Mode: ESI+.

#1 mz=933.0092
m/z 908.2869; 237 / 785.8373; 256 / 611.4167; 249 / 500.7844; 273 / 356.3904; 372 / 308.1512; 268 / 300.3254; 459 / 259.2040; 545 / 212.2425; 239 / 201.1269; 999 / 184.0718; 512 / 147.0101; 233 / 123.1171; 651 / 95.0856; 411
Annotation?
Low-mass fragments fit 123.1171 C9H15+, 95.0856 C7H11+. No confident formula. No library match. RT = 4451 s

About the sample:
Organism: Homo sapiens
Mass spectrometer: LTQ Orbitrap Velos
Study design: Lipidomics of primary human lung fibroblasts infected with recombinant MERS coronavirus (icMERS-CoV) or mock-infected, sampled over a 0 to 48 h time course. The design aims to capture host lipid responses to infection.
Method: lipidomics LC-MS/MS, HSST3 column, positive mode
Treatment: mock infection (control)
Material: primary lung fibroblasts
Time: 24 h
Project: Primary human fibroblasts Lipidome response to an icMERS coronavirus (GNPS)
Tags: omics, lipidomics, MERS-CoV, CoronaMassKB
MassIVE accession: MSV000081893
